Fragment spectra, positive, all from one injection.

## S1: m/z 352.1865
350.182 37
337.177 12
333.152 21
292.166 13
263.139 17
235.143 51 C13H19N2O2+
234.104 12 C8H16N3O5+
233.099 13
232.110 23
215.086 25
207.113 18
182.077 11 C4H12N3O5+
180.100 12 C10H14NO2+
175.120 13 C11H15N2+
173.126 33 C8H17N2O2+
171.109 12
165.053 24 C9H9O3+
159.089 12 C10H11N2+
157.094 14 C7H13N2O2+
156.074 14 C6H10N3O2+
155.080 13 C7H11N2O2+
152.100 12 C4H14N3O3+
150.056 13
143.116 100 C7H15N2O+
140.073 12
136.074 97 C8H10NO+
130.084 32 C6H12NO2+
129.100 59 C6H13N2O+
123.043 17 C7H7O2+
120.078 22 C8H10N+
112.074 26 C6H10NO+
110.069 17 C5H8N3+
86.095 78 C5H12N+
84.079 72 C5H10N+
84.042 12 C4H6NO+
70.063 13 C4H8N+
ID: Tentative composition C17H26N3O5+. RT 2.4 min.
Ranked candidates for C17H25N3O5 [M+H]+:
- Gly-Leu-Tyr, CC(C)CC(NC(=O)CN)C(=O)NC(Cc1ccc(O)cc1)C(=O)O, p=0.23
- Leu-Gly-Tyr, CC(C)CC(N)C(=O)NCC(=O)NC(Cc1ccc(O)cc1)C(=O)O, p=0.05
- Gly-Ile-Tyr, CCC(C)C(NC(=O)CN)C(=O)NC(Cc1ccc(O)cc1)C(=O)O, p=0.04
- something else, p=0.68

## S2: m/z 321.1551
321.155 72 precursor
319.165 22
303.143 14 C15H19N4O3+
277.129 4 C13H17N4O3+
222.105 4
221.102 28 C10H13N4O2+
219.111 18 C12H15N2O2+
207.111 19 C11H15N2O2+
204.095 10
203.091 100 C10H11N4O+
185.080 8
181.094 4 C9H13N2O2+
143.116 6 C7H15N2O+
135.065 12
120.079 5 C8H10N+
101.057 4
86.094 8 C5H12N+
84.078 6 C5H10N+
ID: Tentative composition C15H21N4O4+. RT 2.3 min.

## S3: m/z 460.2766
300.191 13
274.176 7
243.086 5
230.076 4 C8H12N3O5+
215.138 10 C10H19N2O3+
188.110 5
187.106 56 C8H15N2O3+
185.127 25 C9H17N2O2+
173.127 4 C8H17N2O2+
161.091 18 C6H13N2O3+
160.114 12
159.111 100 C7H15N2O2+
157.131 17 C8H17N2O+
143.116 4 C7H15N2O+
136.074 7 C8H10NO+
129.101 9 C6H13N2O+
120.079 5 C8H10N+
114.090 5 C6H12NO+
86.095 52 C5H12N+
72.079 5 C4H10N+
70.064 4 C4H8N+
ID: Ion C20H38N5O7+, likely [M+H]+ of C20H37N5O7; structure open. Likely class: Carboxylic acids and derivatives. RT 2.4 min.
Ranked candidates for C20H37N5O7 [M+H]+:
- CC(C)CC(NC(=O)C(NC(=O)C(N)CO)C(C)C)C(=O)NC(C)C(=O)NC(C)C(=O)O (in silico), p=0.08
- CC(C)CC(NC(=O)C(C)NC(=O)C(NC(=O)C(N)CO)C(C)C)C(=O)NC(C)C(=O)O (in silico), p=0.04
- something else, p=0.88

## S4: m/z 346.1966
254.082 14
237.057 41
231.112 21 C13H15N2O2+
226.112 14
215.138 15 C10H19N2O3+
212.091 13 C10H14NO4+
208.076 19
205.086 16
201.121 100 C9H17N2O3+
190.094 17 C10H12N3O+
187.106 53 C8H15N2O3+
186.124 22
184.097 14
183.111 29 C9H15N2O2+
169.095 14 C8H13N2O2+
169.073 14 C11H9N2+
166.085 14 C9H12NO2+
162.090 14 C10H12NO+
159.085 13
156.099 34 C8H14NO2+
155.115 27 C8H15N2O+
146.057 13 C9H8NO+
142.085 33 C7H12NO2+
141.099 49 C7H13N2O+
136.073 33 C8H10NO+
132.098 17
130.084 15 C6H12NO2+
129.100 59 C6H13N2O+
127.084 13 C6H11N2O+
120.079 46 C8H10N+
110.069 28 C5H8N3+
88.038 14 C3H6NO2+
86.095 78 C5H12N+
84.079 27 C5H10N+
72.080 25 C4H10N+
70.065 24 C4H8N+
ID: Ion C15H28N3O6+, likely [M+H]+ of C15H27N3O6; structure open. This scan alone may not settle the call. RT 2.5 min.

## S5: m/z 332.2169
330.180 6
275.109 22
231.166 5 C11H23N2O3+
204.099 6 C12H14NO2+
188.070 7
187.143 46 C9H19N2O2+
187.106 7 C8H15N2O3+
174.130 10
173.127 100 C8H17N2O2+
155.116 7 C8H15N2O+
149.057 8 C9H9O2+
144.078 5 C10H10N+
143.118 6 C7H15N2O+
142.120 7 C8H16NO+
136.074 11 C8H10NO+
130.085 5 C6H12NO2+
129.101 19 C6H13N2O+
128.105 25 C7H14NO+
121.081 6
120.079 20 C8H10N+
116.068 5 C5H10NO2+
112.073 4 C6H10NO+
110.095 6 C7H12N+
110.069 6 C5H8N3+
101.069 20 C4H9N2O+
86.094 13 C5H12N+
84.079 10 C5H10N+
84.042 6 C4H6NO+
74.059 6 C3H8NO+
72.079 12 C4H10N+
ID: Ion C15H30N3O5+, likely [M+H]+ of C15H29N3O5; structure open. RT 2.2 min.
Ranked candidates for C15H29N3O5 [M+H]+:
- Thr-Val-Ile, CCC(C)C(NC(=O)C(NC(=O)C(N)C(C)O)C(C)C)C(=O)O, p=0.19
- Thr-Val-Leu, CC(C)CC(NC(=O)C(NC(=O)C(N)C(C)O)C(C)C)C(=O)O, p=0.17
- something else, p=0.64

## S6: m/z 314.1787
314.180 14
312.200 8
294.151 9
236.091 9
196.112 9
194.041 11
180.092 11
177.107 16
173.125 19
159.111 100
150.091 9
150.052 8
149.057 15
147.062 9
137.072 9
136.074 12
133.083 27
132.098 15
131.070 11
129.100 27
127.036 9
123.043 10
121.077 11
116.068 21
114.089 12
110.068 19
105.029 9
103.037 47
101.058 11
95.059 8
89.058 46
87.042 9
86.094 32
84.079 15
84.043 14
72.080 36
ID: Small ions: 116.068 C5H10NO2+, 103.037 C4H7O3+, 89.058 C4H9O2+, 87.042 C4H7O2+, 86.094 C5H12N+, 84.079 C5H10N+, 72.080 C4H10N+. RT 2.1 min.

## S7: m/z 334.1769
334.181 13
332.156 14
317.163 20
316.124 10
275.106 14 C11H19N2O4S+
265.132 15
263.138 19 C11H23N2O3S+
249.118 11
235.109 14 C9H19N2O3S+
217.105 33
214.086 13 C10H16NO2S+
197.104 14 C13H13N2+
196.073 13 C5H14N3O3S+
187.144 16 C9H19N2O2+
187.086 11
180.101 100 C10H14NO2+
173.125 37 C8H17N2O2+
164.067 14 C9H10NO2+
160.073 12 C10H10NO+
157.131 19 C8H17N2O+
156.077 11
150.058 11 C5H12NO2S+
146.095 27 C10H12N+
144.079 17 C10H10N+
144.043 69 C9H6NO+
143.115 11 C7H15N2O+
136.074 35 C8H10NO+
130.059 11 C4H8N3O2+
129.100 59 C6H13N2O+
120.079 62 C8H10N+
116.069 20 C5H10NO2+
110.069 41 C5H8N3+
101.058 19 C5H9O2+
86.095 60 C5H12N+
84.079 33 C5H10N+
70.065 28 C4H8N+
ID: Ion C14H28N3O4S+, likely [M+H]+ of C14H27N3O4S; structure open. This scan alone may not settle the call. RT 2.4 min.

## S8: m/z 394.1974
352.187 89 C17H26N3O5+
337.178 8
334.174 37 C17H24N3O4+
316.166 12
312.151 10 C14H22N3O5+
279.133 8 C14H19N2O4+
275.138 11 C15H19N2O3+
249.158 23 C14H21N2O2+
249.131 12 C11H21O6+
244.128 8 C10H18N3O4+
233.163 14 C14H21N2O+
216.068 8
215.138 16 C10H19N2O3+
209.090 9 C10H13N2O3+
197.131 9 C15H17+
188.072 14
187.143 37 C9H19N2O2+
187.113 9
181.070 10 C6H13O6+
167.082 9 C8H11N2O2+
150.090 12 C9H12NO+
137.077 13
136.074 100 C8H10NO+
130.087 10
129.101 31 C6H13N2O+
121.083 9
120.079 99 C8H10N+
120.043 41 C7H6NO+
116.069 41 C5H10NO2+
111.042 20
110.068 24
102.053 10 C4H8NO2+
86.095 69 C5H12N+
84.079 29 C5H10N+
84.042 10 C4H6NO+
70.064 11 C4H8N+
ID: Tentatively Glu-Val-Phe, CC(C)C(NC(=O)C(N)CCC(=O)O)C(=O)NC(Cc1ccccc1)C(=O)O or a related isomer (C19H27N3O6, [M+H]+). This scan alone may not settle the call. RT 2.4 min.
Ranked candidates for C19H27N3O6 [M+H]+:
- Glu-Val-Phe, CC(C)C(NC(=O)C(N)CCC(=O)O)C(=O)NC(Cc1ccccc1)C(=O)O, p=0.06
- Glu-Phe-Val, CC(C)C(NC(=O)C(Cc1ccccc1)NC(=O)C(N)CCC(=O)O)C(=O)O, p=0.05
- something else, p=0.89

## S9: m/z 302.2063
286.128 9
285.123 35
258.157 6
249.103 5
227.102 4
225.099 7
207.090 16
196.091 14
195.090 100
182.080 5
171.113 10 C8H15N2O2+
144.098 5
143.116 84 C7H15N2O+
136.074 12 C8H10NO+
132.099 6
130.086 6 C6H12NO2+
130.062 6
129.101 14 C6H13N2O+
127.087 4 C6H11N2O+
120.079 15 C8H10N+
110.069 10 C5H8N3+
86.095 19 C5H12N+
84.079 10 C5H10N+
72.080 35 C4H10N+
70.062 6
ID: Ion C14H28N3O4+, likely [M+H]+ of C14H27N3O4; structure open. RT 2.3 min.

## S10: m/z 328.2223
326.182 43
325.176 6
309.179 6
281.180 7
280.163 9 C14H22N3O3+
265.118 9
240.131 7 C11H18N3O3+
229.154 14 C11H21N2O3+
210.111 40 C11H16NO3+
208.116 28
207.110 34
197.131 7 C15H17+
195.077 7
192.100 9
190.102 7
187.142 6 C9H19N2O2+
185.162 54 C10H21N2O+
183.110 6 C9H15N2O2+
182.116 12 C10H16NO2+
173.126 7 C8H17N2O2+
168.101 6 C9H14NO2+
164.104 10 C10H14NO+
149.062 9
136.072 17
130.083 17 C6H12NO2+
130.062 8 C9H8N+
129.101 33 C6H13N2O+
123.042 6 C7H7O2+
120.079 30 C8H10N+
116.068 100 C5H10NO2+
110.069 20 C5H8N3+
103.036 10
86.095 67 C5H12N+
84.079 18 C5H10N+
72.079 19 C4H10N+
70.064 11 C4H8N+
ID: Tentative composition C16H30N3O4+. RT 2.4 min.
Ranked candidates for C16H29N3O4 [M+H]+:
- Leu-Val-Pro, CC(C)CC(N)C(=O)NC(C(=O)N1CCCC1C(=O)O)C(C)C, p=0.19
- Val-Ile-Pro, CCC(C)C(NC(=O)C(N)C(C)C)C(=O)N1CCCC1C(=O)O, p=0.12
- Val-Leu-Pro, CC(C)CC(NC(=O)C(N)C(C)C)C(=O)N1CCCC1C(=O)O, p=0.06
- Ile-Val-Pro, CCC(C)C(N)C(=O)NC(C(=O)N1CCCC1C(=O)O)C(C)C, p=0.06
- something else, p=0.57

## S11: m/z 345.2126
343.188 100
311.158 14
297.189 9 C14H25N4O3+
237.057 8
215.137 24 C10H19N2O3+
201.121 17 C9H17N2O3+
200.138 9 C9H18N3O2+
199.178 13 C11H23N2O+
186.122 80 C8H16N3O2+
183.110 7 C9H15N2O2+
169.095 32 C8H13N2O2+
166.084 8 C9H12NO2+
157.059 19 C6H9N2O3+
156.100 15 C8H14NO2+
155.115 12 C8H15N2O+
152.070 21 C8H10NO2+
141.100 80 C7H13N2O+
136.072 9
132.099 20
130.083 9
129.099 22 C6H13N2O+
127.084 34 C6H11N2O+
126.053 8
124.075 9 C7H10NO+
120.078 12 C8H10N+
116.068 16
111.053 16 C5H7N2O+
110.070 10 C5H8N3+
110.023 8 C5H4NO2+
98.022 9 C4H4NO2+
87.053 10 C3H7N2O+
86.095 61 C5H12N+
84.079 17 C5H10N+
84.042 10
72.080 31 C4H10N+
70.065 15 C4H8N+
ID: Ion C15H29N4O5+, likely [M+H]+ of C15H28N4O5; structure open. RT 2.2 min.

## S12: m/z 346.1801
344.192 49
331.125 7
233.150 8
216.142 18
215.136 98
211.106 12
201.121 35 C9H17N2O3+
199.178 27
183.111 10 C9H15N2O2+
170.059 11
169.131 11
169.094 14 C8H13N2O2+
159.090 15
156.100 12 C8H14NO2+
156.073 7
155.116 8 C8H15N2O+
147.108 9
142.102 9
142.083 8
141.099 12
140.067 7
138.090 8 C8H12NO+
136.074 12 C8H10NO+
132.078 10
130.062 13
129.100 37
120.079 9 C8H10N+
116.069 22 C5H10NO2+
110.068 12
104.051 17
88.038 9 C3H6NO2+
86.095 100 C5H12N+
84.080 19 C5H10N+
84.043 7 C4H6NO+
72.080 17 C4H10N+
70.063 29 C4H8N+
ID: Tentative composition C12H24N7O5+. This spectrum alone may not be enough to confirm it. RT 2.2 min.

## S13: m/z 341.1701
341.170 100 precursor
339.190 21
339.149 5
323.163 8
297.177 5 C15H25N2O4+
293.185 5
241.116 19 C11H17N2O4+
239.137 5 C12H19N2O3+
226.114 4
223.106 12 C11H15N2O3+
222.124 5
210.108 4
206.099 7
205.096 33 C11H13N2O2+
201.119 6 C9H17N2O3+
198.115 5
197.101 5 C7H17O6+
194.116 12 C11H16NO2+
187.084 15 C11H11N2O+
177.103 4
164.066 5
161.071 5 C9H9N2O+
160.048 5
149.067 5
141.100 7 C7H13N2O+
136.075 15 C8H10NO+
129.100 19 C6H13N2O+
127.084 4 C6H11N2O+
122.057 8 C7H8NO+
120.079 6 C8H10N+
112.083 8
110.069 13
86.094 8
84.079 15 C5H10N+
84.042 4 C4H6NO+
70.064 4 C4H8N+
ID: Tentative composition C16H25N2O6+. This scan alone may not settle the call. RT 2.4 min.

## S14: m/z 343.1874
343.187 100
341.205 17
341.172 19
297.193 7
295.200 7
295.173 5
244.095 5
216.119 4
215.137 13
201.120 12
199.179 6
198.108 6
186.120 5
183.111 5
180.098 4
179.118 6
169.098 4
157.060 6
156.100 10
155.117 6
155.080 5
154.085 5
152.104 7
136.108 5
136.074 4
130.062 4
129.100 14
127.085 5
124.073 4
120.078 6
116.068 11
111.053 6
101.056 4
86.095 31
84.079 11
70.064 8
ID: Small ions: 86.095 C5H12N+, 84.079 C5H10N+, 70.064 C4H8N+. RT 2.2 min.

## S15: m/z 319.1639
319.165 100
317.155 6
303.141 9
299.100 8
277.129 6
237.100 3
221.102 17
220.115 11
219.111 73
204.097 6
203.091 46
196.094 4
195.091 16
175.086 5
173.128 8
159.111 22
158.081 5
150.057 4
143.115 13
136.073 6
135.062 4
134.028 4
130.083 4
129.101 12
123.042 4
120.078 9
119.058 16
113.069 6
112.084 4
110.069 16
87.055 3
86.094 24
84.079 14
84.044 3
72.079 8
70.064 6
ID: Small ions: 86.094 C5H12N+, 84.079 C5H10N+, 72.079 C4H10N+, 70.064 C4H8N+. RT 2.4 min.

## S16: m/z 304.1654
287.139 6 C16H19N2O3+
259.141 4 C15H19N2O2+
246.167 7
228.158 10
210.146 7 C12H20NO2+
195.090 6 C13H11N2+
188.070 7 C11H10NO2+
180.101 22 C10H14NO2+
170.058 16 C11H8NO+
161.103 4
160.091 13
159.090 100 C10H11N2+
146.058 9 C9H8NO+
145.077 4
144.078 28 C10H10N+
142.063 15 C10H8N+
133.080 5
132.078 50 C9H10N+
130.063 23 C9H8N+
129.100 6 C6H13N2O+
120.079 8 C8H10N+
110.069 5 C5H8N3+
86.096 17 C5H12N+
84.080 8 C5H10N+
72.080 7 C4H10N+
ID: Likely tryptophylvaline, CC(C)C(NC(=O)C(N)Cc1c[nH]c2ccccc12)C(=O)O or a close isomer (C16H21N3O3, [M+H]+). Likely class: Carboxylic acids and derivatives. RT 2.4 min.
Ranked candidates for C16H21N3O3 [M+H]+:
- tryptophylvaline, CC(C)C(NC(=O)C(N)Cc1c[nH]c2ccccc12)C(=O)O, p=0.71
- something else, p=0.29

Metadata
Species: Homo sapiens
Instrument: maXis
Study design: NIST research grade test materials of homogenized human fecal material from vegan and omnivore donors, in lyophilized and aqueous forms, were analysed by LC-MS in positive mode. Each sample was run in triplicate injections alongside blanks and pooled QC mixes.
This injection: method: positive polarity, maXis Q-TOF; material: homogenized human fecal material
Data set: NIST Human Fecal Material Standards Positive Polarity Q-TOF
